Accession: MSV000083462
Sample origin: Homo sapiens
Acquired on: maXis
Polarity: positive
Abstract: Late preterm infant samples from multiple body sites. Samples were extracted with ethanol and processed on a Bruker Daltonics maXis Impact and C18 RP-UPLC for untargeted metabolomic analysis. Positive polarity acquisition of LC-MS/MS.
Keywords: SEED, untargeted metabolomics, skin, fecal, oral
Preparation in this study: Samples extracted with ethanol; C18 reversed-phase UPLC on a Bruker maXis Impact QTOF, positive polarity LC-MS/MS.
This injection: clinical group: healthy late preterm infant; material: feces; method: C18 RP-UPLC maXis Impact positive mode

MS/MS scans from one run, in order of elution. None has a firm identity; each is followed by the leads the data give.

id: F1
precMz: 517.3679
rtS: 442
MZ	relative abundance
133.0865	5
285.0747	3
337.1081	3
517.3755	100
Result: Composition C26H54NaO8+; not identified further. Another ion of the same compound would help confirm this.

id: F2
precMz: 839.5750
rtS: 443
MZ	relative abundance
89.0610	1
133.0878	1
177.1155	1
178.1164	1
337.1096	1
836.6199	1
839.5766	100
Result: Tentative composition C41H84NaO15+. This scan alone may not settle the call.

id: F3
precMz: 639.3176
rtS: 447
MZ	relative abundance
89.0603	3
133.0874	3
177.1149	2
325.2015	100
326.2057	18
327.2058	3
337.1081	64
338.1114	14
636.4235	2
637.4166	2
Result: Formula candidates: C36H47O10+ 0.15.

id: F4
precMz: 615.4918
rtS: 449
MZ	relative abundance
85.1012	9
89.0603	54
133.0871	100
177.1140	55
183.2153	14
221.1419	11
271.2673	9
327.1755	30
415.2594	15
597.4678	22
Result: Fragments with one fitting formula: 89.0603 C4H9O2+, 85.1012 C6H13+. Often a marker: 89.0603 (polyethylene glycol unit); isomers are possible. Formula candidates: C34H67N2O7+ 0.20.

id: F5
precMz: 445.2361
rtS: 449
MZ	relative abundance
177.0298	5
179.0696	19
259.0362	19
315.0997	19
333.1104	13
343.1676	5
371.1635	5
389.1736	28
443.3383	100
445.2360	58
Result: Tentative composition C20H39NaO7P+. This scan alone may not settle the call.

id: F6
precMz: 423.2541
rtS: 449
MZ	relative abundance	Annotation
134.9850	11	C3H4O4P+
152.9961	44	C3H6O5P+
153.9996	1
162.9807	36	C4H4O5P+
163.9841	1
180.9912	100	C4H6O6P+
181.9947	4
199.0021	16
237.0554	4	C8H14O6P+ (loss of C12H26O)
255.0640	1
Result: [M+H]+ of C20H39O7P; best candidate, uncertain: dibutyl 2-dibutoxyphosphorylbutanedioate, CCCCOC(=O)CC(C(=O)OCCCC)P(=O)(OCCCC)OCCCC. This scan alone may not settle the call.
Candidates for C20H39O7P [M+H]+, with the chance of each: 57% dibutyl 2-dibutoxyphosphorylbutanedioate, CCCCOC(=O)CC(C(=O)OCCCC)P(=O)(OCCCC)OCCCC | 43% something else

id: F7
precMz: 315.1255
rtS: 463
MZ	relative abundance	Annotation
95.0504	2
105.0342	30	C7H5O+
149.0606	100	C9H9O2+ (loss of C9H10O3)
150.0649	9
285.1787	2
Result: Likely Diethylene glycol dibenzoate, O=C(OCCOCCOC(=O)c1ccccc1)c1ccccc1 or a close isomer (C18H18O5, [M+H]+).
Candidates for C18H18O5 [M+H]+, with the chance of each: 45% Diethylene glycol dibenzoate, O=C(OCCOCCOC(=O)c1ccccc1)c1ccccc1 | 55% something else

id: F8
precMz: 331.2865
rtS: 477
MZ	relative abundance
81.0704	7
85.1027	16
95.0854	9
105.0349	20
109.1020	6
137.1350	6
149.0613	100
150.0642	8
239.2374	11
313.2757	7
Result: Tentative composition C19H39O4+. This scan alone may not settle the call. Some main peaks are unassigned, so the spectrum may be mixed.

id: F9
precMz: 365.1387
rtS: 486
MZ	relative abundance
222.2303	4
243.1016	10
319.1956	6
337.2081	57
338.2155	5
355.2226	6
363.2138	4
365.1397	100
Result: Tentative composition C20H22NaO5+. This scan alone may not settle the call.

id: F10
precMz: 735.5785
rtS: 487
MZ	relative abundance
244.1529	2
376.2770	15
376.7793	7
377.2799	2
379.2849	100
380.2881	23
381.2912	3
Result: Tentative composition C42H80NaO8+. This scan alone may not settle the call.

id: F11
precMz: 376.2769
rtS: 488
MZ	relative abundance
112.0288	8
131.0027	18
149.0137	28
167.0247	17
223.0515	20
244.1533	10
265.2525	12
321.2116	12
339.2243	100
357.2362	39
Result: Unassigned.

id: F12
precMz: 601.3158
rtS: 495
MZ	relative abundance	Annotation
179.0695	10
259.0374	16
315.0985	42
471.1802	12	C20H33NaO9P+ (loss of C8H18O)
499.2459	12
500.2533	5
527.2422	17	C24H41NaO9P+ (loss of C4H10O)
545.2532	17	C24H43NaO10P+ (loss of C4H8)
546.2570	5
601.3151	100	C28H51NaO10P+ precursor
Result: C28H51NaO10P+; most likely C28H51O10P as [M+Na]+. No structure assigned.

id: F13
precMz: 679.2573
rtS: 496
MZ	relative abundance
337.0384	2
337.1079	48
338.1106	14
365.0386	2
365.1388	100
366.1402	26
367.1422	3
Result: Formula candidates: C33H43O15+ 0.33; C28H43N2O17+ 0.10; C31H44NaO15+ 0.09.

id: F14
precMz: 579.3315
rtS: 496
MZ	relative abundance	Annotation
152.9951	8	C3H6O5P+
180.9910	41	C4H6O6P+
199.0008	16	C4H8O7P+
235.0010	40	C7H8O7P+
237.0544	12
244.9870	14	C8H6O7P+
262.9968	100
264.0022	17
319.0604	9
375.1249	11
Result: C28H52O10P+; most likely C28H51O10P as [M+H]+. No structure assigned. This scan alone may not settle the call.
Candidates for C28H51O10P [M+H]+, with the chance of each: 13% CCCCOC(=O)CC(C(=O)OCCCC)P(=O)(OCCCC)C(CC(=O)OCCCC)C(=O)OCCCC (in silico) | 87% something else

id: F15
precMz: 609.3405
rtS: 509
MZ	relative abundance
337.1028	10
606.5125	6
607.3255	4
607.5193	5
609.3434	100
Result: Tentative composition C34H50NaO8+. This scan alone may not settle the call.
